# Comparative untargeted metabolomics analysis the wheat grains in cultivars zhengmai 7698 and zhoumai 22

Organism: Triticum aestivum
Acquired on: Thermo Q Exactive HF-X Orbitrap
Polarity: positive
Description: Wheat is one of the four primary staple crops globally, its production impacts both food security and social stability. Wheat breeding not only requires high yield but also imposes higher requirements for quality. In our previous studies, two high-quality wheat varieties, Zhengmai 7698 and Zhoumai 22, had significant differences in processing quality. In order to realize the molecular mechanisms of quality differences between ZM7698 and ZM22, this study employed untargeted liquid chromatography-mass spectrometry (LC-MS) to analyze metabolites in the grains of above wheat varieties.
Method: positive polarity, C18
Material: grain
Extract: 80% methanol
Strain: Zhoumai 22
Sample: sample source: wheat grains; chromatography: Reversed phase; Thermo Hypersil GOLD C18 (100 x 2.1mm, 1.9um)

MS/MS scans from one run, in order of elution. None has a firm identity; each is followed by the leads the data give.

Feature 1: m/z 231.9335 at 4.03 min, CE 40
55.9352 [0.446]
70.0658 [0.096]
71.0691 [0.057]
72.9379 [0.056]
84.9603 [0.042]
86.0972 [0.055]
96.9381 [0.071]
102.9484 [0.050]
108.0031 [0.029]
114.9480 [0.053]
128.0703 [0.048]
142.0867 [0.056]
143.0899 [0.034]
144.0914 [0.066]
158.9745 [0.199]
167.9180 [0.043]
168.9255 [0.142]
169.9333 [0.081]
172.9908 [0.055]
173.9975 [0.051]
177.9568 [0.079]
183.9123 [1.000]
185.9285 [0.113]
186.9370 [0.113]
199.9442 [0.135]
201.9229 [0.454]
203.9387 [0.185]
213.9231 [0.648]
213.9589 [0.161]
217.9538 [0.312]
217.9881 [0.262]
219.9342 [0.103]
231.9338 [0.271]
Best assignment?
Likely inorganic or metal-containing ion. Estimated probability 0.80. The spectrum may be mixed.

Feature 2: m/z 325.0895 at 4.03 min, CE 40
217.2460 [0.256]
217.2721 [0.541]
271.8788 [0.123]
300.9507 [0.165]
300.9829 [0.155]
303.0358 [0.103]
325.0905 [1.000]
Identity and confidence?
Tentative composition C10H10N10NaO2+. This ion alone may not settle the call. Some main peaks are unassigned, so the spectrum may be mixed.

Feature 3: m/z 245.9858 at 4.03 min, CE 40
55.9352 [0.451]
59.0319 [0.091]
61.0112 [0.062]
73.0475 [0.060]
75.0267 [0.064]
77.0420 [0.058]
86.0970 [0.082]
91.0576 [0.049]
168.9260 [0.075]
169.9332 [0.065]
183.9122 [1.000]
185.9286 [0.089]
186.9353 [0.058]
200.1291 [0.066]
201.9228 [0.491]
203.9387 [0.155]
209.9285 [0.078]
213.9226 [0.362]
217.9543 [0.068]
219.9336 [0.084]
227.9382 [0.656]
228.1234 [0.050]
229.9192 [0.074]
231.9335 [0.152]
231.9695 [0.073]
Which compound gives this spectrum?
Likely inorganic or metal-containing ion. Estimated probability 0.80. The spectrum may be mixed.
